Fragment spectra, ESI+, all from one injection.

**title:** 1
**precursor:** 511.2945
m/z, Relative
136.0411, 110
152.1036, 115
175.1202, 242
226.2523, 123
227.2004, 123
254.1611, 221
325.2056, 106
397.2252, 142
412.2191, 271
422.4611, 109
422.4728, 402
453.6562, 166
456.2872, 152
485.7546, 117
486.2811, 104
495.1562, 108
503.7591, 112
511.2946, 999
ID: Reads as multiply charged ion. Another ion of the same compound would help confirm this. (p = 0.90) The spectrum may be mixed. Retention time: 10.9 min. CE 15.

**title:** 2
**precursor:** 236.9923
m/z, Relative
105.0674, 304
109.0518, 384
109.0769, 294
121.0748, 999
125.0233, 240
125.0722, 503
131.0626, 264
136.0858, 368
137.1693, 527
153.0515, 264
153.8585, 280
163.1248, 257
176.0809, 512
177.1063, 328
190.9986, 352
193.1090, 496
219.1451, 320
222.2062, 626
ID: No confident match or formula. Retention time: 10.1 min. CE 15.

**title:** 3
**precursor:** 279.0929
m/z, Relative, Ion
120.0799, 28, 
128.0629, 85, 
129.0679, 41, 
133.0224, 37, 
152.0627, 51, 
154.0784, 32, 
171.0365, 47, 
173.0514, 139, 
182.1555, 27, 
183.0345, 58, 
183.1430, 35, 
184.1564, 28, 
201.0462, 999, C12H10OP+ (C6H6 lost)
202.0471, 44, 
202.0538, 40, 
206.1532, 78, 
233.9777, 26, 
279.0942, 450, C18H16OP+ (precursor)
ID: [M+H]+ of C18H15OP; best candidate, uncertain: Triphenylphosphine oxide, O=P(c1ccccc1)(c1ccccc1)c1ccccc1. Likely class: Benzene and substituted derivatives. (p = 0.64) The spectrum may be mixed. Retention time: 11.3 min. CE 15.
Chance of each structure for C18H15OP [M+H]+: Triphenylphosphine oxide, O=P(c1ccccc1)(c1ccccc1)c1ccccc1: 0.64; something else: 0.36

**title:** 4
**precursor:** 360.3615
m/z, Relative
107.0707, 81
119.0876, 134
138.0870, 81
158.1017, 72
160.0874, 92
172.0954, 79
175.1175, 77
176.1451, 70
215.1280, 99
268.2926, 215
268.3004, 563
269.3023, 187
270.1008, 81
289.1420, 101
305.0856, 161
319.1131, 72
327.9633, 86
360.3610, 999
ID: Tentatively Cetalkonium, CCCCCCCCCCCCCCCC[N+](C)(C)Cc1ccccc1 or a related isomer (C25H46N, [M]+). Retention time: 10.7 min. CE 15.

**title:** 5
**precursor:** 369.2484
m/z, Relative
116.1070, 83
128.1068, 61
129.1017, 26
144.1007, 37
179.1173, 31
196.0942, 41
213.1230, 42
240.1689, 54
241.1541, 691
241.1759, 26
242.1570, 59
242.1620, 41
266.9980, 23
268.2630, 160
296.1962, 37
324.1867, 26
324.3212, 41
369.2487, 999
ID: Ranked ion formulas (unconfirmed): C18H33N4O4+ 0.11. Low-mass fragments fit 128.1068 C7H14NO+, 116.1070 C6H14NO+. Retention time: 10.7 min. CE 15.

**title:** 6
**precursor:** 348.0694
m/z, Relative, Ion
119.0355, 103, C5H3N4+
136.0621, 999, C5H6N5+
137.0639, 40, 
137.0683, 26, 
ID: [M+H]+ of C10H14N5O7P; probably adenosine 5'-monophosphate, Nc1ncnc2c1ncn2C1OC(COP(=O)(O)O)C(O)C1O or a near isomer. (p = 0.84). Retention time: 11.2 min. CE 15.
Chance of each structure for C10H14N5O7P [M+H]+: adenosine 5'-monophosphate, Nc1ncnc2c1ncn2C1OC(COP(=O)(O)O)C(O)C1O: 0.30; 3'-AMP, Nc1ncnc2c1ncn2C1OC(CO)C(OP(=O)(O)O)C1O: 0.05; 2'-Adenylic acid, Nc1ncnc2c1ncn2C1OC(CO)C(O)C1OP(=O)(O)O: 0.04; something else: 0.61

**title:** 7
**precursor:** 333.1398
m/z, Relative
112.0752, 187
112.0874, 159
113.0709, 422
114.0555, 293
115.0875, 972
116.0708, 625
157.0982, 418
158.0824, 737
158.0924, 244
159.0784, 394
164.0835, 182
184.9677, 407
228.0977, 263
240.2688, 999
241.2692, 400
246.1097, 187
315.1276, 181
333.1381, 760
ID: Low-mass fragments fit 158.0924 C6H12N3O2+, 116.0708 C5H10NO2+, 113.0709 C5H9N2O+, 112.0752 C6H10NO+. Retention time: 10.9 min. CE 15.

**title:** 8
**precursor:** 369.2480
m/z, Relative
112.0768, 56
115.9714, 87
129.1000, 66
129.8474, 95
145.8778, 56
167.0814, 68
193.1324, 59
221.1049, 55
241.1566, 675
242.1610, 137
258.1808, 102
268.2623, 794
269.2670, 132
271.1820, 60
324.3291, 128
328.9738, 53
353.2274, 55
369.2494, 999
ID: Low-mass fragments fit 167.0814 C8H11N2O2+. Retention time: 11.5 min. CE 15.

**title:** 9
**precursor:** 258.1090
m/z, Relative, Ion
104.1076, 778, C5H14NO+ (C3H7O5P lost)
105.1134, 80, 
109.0761, 52, 
110.0600, 56, C6H8NO+ (C2H13O5P lost)
125.0005, 999, C2H6O4P+ (C6H15NO2 lost)
126.0052, 59, 
133.0526, 69, 
146.0963, 63, 
148.0377, 109, 
158.9514, 69, 
166.0636, 189, 
184.0748, 142, 
184.9622, 110, 
184.9705, 86, 
198.9207, 64, 
199.0929, 57, 
212.1370, 87, 
240.1058, 60, 
ID: The ion is C8H21NO6P+. A better scan would help confirm this. (p = 0.97) The spectrum may be mixed. Retention time: 10.9 min. CE 15.

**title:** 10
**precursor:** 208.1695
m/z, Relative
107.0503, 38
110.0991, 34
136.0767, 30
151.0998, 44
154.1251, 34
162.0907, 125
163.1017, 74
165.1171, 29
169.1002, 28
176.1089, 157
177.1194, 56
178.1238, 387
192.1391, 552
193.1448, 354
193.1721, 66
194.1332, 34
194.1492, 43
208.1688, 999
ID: Tentative composition C13H22NO+. A better scan would help confirm this. Retention time: 10.5 min. CE 15.

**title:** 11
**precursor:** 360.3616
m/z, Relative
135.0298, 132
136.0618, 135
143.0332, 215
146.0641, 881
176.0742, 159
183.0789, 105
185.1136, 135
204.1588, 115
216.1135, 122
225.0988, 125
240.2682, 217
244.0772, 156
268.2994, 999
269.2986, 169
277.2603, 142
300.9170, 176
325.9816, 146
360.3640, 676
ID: Tentatively Cetalkonium, CCCCCCCCCCCCCCCC[N+](C)(C)Cc1ccccc1 or a related isomer (C25H46N, [M]+). Some main peaks are unassigned, so the spectrum may be mixed. Retention time: 11.4 min. CE 15.

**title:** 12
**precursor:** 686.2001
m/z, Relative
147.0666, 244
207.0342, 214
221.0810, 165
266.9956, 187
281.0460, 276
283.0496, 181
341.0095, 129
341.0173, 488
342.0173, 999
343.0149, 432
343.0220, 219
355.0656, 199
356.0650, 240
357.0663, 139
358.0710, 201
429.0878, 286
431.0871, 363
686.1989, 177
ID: Ranked ion formulas (unconfirmed): C27H31F3N7O11+ 0.18. Low-mass fragments fit 147.0666 C7H7N4+. The spectrum may be mixed. Retention time: 10.4 min. CE 15.

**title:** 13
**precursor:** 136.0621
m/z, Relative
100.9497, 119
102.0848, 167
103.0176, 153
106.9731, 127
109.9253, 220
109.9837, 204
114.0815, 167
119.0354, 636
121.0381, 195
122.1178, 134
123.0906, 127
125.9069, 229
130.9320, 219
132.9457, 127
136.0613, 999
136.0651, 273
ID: Neutral losses: NH3 to 119.0354. Low-mass fragments fit 119.0354 C5H3N4+. Retention time: 11.2 min. CE 15.

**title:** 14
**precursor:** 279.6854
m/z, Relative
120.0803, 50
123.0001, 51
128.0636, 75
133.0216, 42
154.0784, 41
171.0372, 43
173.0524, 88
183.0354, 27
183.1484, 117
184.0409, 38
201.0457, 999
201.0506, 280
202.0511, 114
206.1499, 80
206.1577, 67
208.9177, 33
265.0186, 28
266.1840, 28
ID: Reads as multiply charged ion. Another ion of the same compound would help confirm this. (p = 0.90) The spectrum may be mixed. Retention time: 10.9 min. CE 15.

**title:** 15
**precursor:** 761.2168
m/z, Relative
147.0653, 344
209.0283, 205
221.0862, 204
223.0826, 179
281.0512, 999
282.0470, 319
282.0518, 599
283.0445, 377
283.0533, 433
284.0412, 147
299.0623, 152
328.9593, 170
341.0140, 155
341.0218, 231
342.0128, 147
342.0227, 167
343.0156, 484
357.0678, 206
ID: Low-mass fragments fit 147.0653 C6H11O4+. The spectrum may be mixed. Retention time: 10.3 min. CE 15.

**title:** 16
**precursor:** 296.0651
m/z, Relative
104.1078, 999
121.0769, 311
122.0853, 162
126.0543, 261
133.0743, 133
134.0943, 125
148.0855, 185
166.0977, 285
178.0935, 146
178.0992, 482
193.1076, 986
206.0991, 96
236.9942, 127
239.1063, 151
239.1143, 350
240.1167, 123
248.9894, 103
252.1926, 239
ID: Tentative composition C8H20KNO6P+. Another ion of the same compound would help confirm this. Retention time: 10.2 min. CE 15.

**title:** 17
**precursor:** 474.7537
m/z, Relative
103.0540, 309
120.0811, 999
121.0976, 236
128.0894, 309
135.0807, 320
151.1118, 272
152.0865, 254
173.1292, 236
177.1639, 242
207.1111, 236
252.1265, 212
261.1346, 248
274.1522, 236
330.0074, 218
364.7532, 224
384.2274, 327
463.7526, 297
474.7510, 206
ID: Reads as multiply charged ion. Another ion of the same compound would help confirm this. (p = 0.90) The spectrum may be mixed. Retention time: 10.4 min. CE 15.

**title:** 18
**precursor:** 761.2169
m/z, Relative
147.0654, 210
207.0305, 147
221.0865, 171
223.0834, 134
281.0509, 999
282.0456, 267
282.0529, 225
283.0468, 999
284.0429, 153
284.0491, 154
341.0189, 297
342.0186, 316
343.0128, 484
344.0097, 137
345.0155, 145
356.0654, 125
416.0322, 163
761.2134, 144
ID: Reads as siloxane background ion. A better scan would help confirm this. (p = 0.93) The spectrum may be mixed. Retention time: 9.9 min. CE 15.

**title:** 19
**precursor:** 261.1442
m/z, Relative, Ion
100.0759, 105, C5H10NO+ (C6H11NO4 lost)
117.1026, 33, 
138.0535, 44, 
155.1192, 40, 
215.1387, 999, C10H19N2O3+ (CH2O2 lost)
216.1419, 141, 
261.1433, 492, C11H21N2O5+ (precursor)
ID: Tentative composition C11H21N2O5+. This spectrum alone may not be enough to confirm it. (p = 0.80). Retention time: 11.1 min. CE 15.

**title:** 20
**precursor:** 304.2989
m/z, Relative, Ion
112.1129, 60, 
125.0593, 73, 
163.0246, 68, 
168.1249, 46, 
200.1305, 73, 
201.8485, 100, 
206.1157, 51, 
212.2372, 999, C14H30N+ (C7H8 lost)
213.2359, 53, 
213.2413, 82, 
228.1989, 50, 
246.1416, 60, 
248.9854, 47, 
250.9665, 77, 
262.1772, 57, 
272.1611, 46, 
284.6882, 67, 
304.2999, 852, C21H38N+ (precursor)
ID: Tentatively Benzododecinium, CCCCCCCCCCCC[N+](C)(C)Cc1ccccc1 or a related isomer (C21H38N, [M]+). (p = 0.55). Retention time: 10.2 min. CE 15.
Chance of each structure for C21H38N [M]+: Benzododecinium, CCCCCCCCCCCC[N+](C)(C)Cc1ccccc1: 0.34; something else: 0.66

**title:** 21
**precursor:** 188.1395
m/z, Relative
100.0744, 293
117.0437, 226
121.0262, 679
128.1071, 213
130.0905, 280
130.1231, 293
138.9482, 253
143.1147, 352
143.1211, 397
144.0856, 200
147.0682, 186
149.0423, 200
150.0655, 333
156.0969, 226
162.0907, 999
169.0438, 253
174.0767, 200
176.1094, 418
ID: Low-mass fragments fit 128.1071 C7H14NO+. Retention time: 10.1 min. CE 15.

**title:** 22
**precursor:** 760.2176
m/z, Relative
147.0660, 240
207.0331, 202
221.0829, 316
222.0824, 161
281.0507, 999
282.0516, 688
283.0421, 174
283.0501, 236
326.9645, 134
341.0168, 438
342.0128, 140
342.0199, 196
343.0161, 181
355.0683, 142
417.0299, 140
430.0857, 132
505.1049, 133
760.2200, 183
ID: Low-mass fragments fit 147.0660 C7H7N4+. Retention time: 10.8 min. CE 15.

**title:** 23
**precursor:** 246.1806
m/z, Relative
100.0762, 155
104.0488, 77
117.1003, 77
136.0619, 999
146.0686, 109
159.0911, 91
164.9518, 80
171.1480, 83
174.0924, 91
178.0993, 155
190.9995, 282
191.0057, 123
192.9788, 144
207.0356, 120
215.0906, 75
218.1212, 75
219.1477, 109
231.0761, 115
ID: No confident match or formula. Retention time: 10.9 min. CE 15.

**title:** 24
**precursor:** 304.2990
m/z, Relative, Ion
150.0543, 59, 
159.0907, 65, 
160.1903, 108, 
176.1047, 59, 
187.0949, 89, 
193.9768, 59, 
204.1244, 63, 
204.1340, 62, 
212.2371, 999, C14H30N+ (C7H8 lost)
213.2366, 72, 
213.2451, 85, 
249.0059, 68, 
262.1812, 157, 
272.1657, 105, 
290.1784, 69, 
291.6882, 79, 
295.1481, 81, 
304.2985, 973, C21H38N+ (precursor)
ID: Tentatively Benzododecinium, CCCCCCCCCCCC[N+](C)(C)Cc1ccccc1 or a related isomer (C21H38N, [M]+). Likely class: Benzene and substituted derivatives. (p = 0.67). Retention time: 11.0 min. CE 15.
Chance of each structure for C21H38N [M]+: Benzododecinium, CCCCCCCCCCCC[N+](C)(C)Cc1ccccc1: 0.34; something else: 0.66

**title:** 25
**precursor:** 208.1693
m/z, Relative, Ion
122.0838, 39, 
133.0536, 47, 
134.0791, 39, 
136.0748, 77, C8H10NO+ (C5H12 lost)
136.0924, 45, 
151.1028, 41, 
151.1270, 40, 
153.0660, 76, 
162.0914, 144, 
174.0900, 40, 
176.1066, 307, 
177.1167, 71, 
178.1227, 521, C11H16NO+ (C2H6 lost)
179.1085, 76, 
179.1280, 113, 
192.1377, 999, C12H18NO+ (CH4 lost)
193.1465, 298, C12H19NO+•
208.1694, 940, C13H22NO+ (precursor)
ID: Tentative composition C13H22NO+. A better scan would help confirm this. (p = 0.80). Retention time: 11.3 min. CE 15.
Chance of each structure for C13H21NO [M+H]+: CC(C)(C)c1cccc(C(C)(C)CO)n1 (in silico): 0.06; 2,6-ditert-butyl-1H-pyridin-4-one, CC(C)(C)c1cc(=O)cc(C(C)(C)C)[nH]1: 0.05; something else: 0.89

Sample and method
MS platform: Waters SYNAPT G2-S
